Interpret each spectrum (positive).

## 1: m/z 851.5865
peak_mz:100.113 rel_int:100 assignment:C6H14N+
peak_mz:111.044 rel_int:7 assignment:C6H7O2+
peak_mz:175.149 rel_int:7 assignment:C13H19+
peak_mz:193.159 rel_int:16 assignment:C13H21O+
peak_mz:225.112 rel_int:6
peak_mz:335.223 rel_int:4 assignment:C20H31O4+
peak_mz:451.281 rel_int:19
peak_mz:561.391 rel_int:22 assignment:C32H53N2O6+
Call: [M+NH4]+ of C44H75N5O10; a weak lead is Aurilide B, CCC=C(C)C1OC(=O)C(C)N(C)C(=O)C(C(C)C)NC(=O)CN(C)C(=O)C(C(C)CC)N(C)C(=O)C(C(C)C)NC(=O)C(C(C)CC)OC(=O)C(C)=CCC(O)C1C or something close to it. Class: Peptidomimetics. Estimated probability 0.51. Observed at 7.5 min.
Ranked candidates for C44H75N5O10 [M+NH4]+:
- Aurilide B, CCC=C(C)C1OC(=O)C(C)N(C)C(=O)C(C(C)C)NC(=O)CN(C)C(=O)C(C(C)CC)N(C)C(=O)C(C(C)C)NC(=O)C(C(C)CC)OC(=O)C(C)=CCC(O)C1C, p=0.51
- Aurilide A, CCC=C(C)C1OC(=O)C(C)N(C)C(=O)C(C(C)C)NC(=O)CN(C)C(=O)C(CC(C)C)N(C)C(=O)C(C(C)C)NC(=O)C(C(C)CC)OC(=O)C(C)=CCC(O)C1C, p=0.27
- none of these, p=0.22

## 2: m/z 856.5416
peak_mz:100.113 rel_int:9 assignment:C6H14N+
peak_mz:168.824 rel_int:5
peak_mz:188.242 rel_int:6
peak_mz:207.888 rel_int:5
peak_mz:345.216 rel_int:15 assignment:C18H30N2NaO3+
peak_mz:348.191 rel_int:8 assignment:C16H27N3NaO4+
peak_mz:351.255 rel_int:5
peak_mz:364.174 rel_int:16
peak_mz:389.673 rel_int:5
peak_mz:409.326 rel_int:5
peak_mz:447.259 rel_int:9
peak_mz:473.265 rel_int:10
peak_mz:474.284 rel_int:10
peak_mz:510.366 rel_int:5
peak_mz:562.309 rel_int:13
peak_mz:582.567 rel_int:5
peak_mz:583.373 rel_int:9
peak_mz:661.379 rel_int:100 assignment:C32H54N4NaO9+
peak_mz:746.432 rel_int:65 assignment:C36H61N5NaO10+
peak_mz:771.487 rel_int:49
peak_mz:856.540 rel_int:59 assignment:precursor
Call: Likely Aurilide B, CCC=C(C)C1OC(=O)C(C)N(C)C(=O)C(C(C)C)NC(=O)CN(C)C(=O)C(C(C)CC)N(C)C(=O)C(C(C)C)NC(=O)C(C(C)CC)OC(=O)C(C)=CCC(O)C1C or a close isomer (C44H75N5O10, [M+Na]+). Class: Peptidomimetics. Another ion of the same compound would help confirm this. Estimated probability 0.71. Observed at 7.5 min.

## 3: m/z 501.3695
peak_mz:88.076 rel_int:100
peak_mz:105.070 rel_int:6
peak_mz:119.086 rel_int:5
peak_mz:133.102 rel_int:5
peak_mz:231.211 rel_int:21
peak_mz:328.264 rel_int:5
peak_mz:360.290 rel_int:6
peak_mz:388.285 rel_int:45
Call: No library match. Tentative formulas, best first: C30H49N2O4+ (score 0.76, explains 98%). Assuming C30H49N2O4+: main product ions: 388.285 C24H38NO3+, 360.290 C23H38NO2+, 328.264 C22H34NO+, 231.211 C17H27+, 133.102 C10H13+, 119.086 C9H11+, 105.070 C8H9+, 88.076 C4H10NO+. Observed at 8.0 min.

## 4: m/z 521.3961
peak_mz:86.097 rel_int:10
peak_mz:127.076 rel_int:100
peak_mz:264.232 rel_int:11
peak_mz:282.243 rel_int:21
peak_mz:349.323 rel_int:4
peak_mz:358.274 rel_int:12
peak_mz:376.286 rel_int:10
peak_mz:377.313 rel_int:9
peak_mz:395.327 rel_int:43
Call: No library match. Tentative formulas, best first: C30H53N2O5+ (score 0.79, explains 83%). If right, neutral C30H52N2O5, [M+H]+. Assuming C30H53N2O5+: assigned ions: 395.327 C23H43N2O3+, 376.286 C23H38NO3+, 349.323 C22H41N2O+, 282.243 C17H32NO2+, 264.232 C17H30NO+, 127.076 C7H11O2+, 86.097 C5H12N+. Observed at 8.0 min.

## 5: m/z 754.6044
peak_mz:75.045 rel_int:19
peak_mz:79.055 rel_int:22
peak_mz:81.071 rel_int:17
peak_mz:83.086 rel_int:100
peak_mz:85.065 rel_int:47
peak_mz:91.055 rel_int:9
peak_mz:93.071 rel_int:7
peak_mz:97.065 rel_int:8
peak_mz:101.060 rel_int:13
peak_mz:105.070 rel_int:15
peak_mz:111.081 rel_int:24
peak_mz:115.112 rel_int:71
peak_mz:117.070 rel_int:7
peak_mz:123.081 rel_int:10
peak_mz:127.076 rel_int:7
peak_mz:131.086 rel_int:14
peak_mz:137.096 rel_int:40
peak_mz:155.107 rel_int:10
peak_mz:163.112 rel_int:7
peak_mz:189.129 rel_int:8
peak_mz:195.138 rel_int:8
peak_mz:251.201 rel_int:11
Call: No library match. Tentative formulas, best first: C40H84NO11+ (score 0.76, explains 100%). Assuming C40H84NO11+: assigned ions: 251.201 C16H27O2+, 195.138 C12H19O2+, 189.129 C13H17O+, 163.112 C11H15O+, 155.107 C9H15O2+, 137.096 C9H13O+, 131.086 C10H11+, 127.076 C7H11O2+, 123.081 C8H11O+, 117.070 C9H9+, 115.112 C7H15O+, 111.081 C7H11O+, 105.070 C8H9+, 101.060 C5H9O2+, 97.065 C6H9O+, 93.071 C7H9+, 91.055 C7H7+, 85.065 C5H9O+, 83.086 C6H11+, 81.071 C6H9+, 79.055 C6H7+, 75.045 C3H7O2+. Observed at 8.6 min.

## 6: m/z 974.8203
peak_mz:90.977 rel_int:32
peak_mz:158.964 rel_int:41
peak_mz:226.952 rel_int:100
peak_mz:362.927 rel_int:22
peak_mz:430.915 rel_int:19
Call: Likely salt cluster ion: C14H10O24F6Na13+. Estimated probability 0.88. Observed at 13.4 min.

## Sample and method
Organism: Stachytarpheta cayennensis
Acquired on: Q Exactive
Extract: methanol-water (4:1)
Material: plant
Method: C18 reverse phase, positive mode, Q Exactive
Latitude and longitude as deposited: 21.64 N, 158.07 W
Dataset: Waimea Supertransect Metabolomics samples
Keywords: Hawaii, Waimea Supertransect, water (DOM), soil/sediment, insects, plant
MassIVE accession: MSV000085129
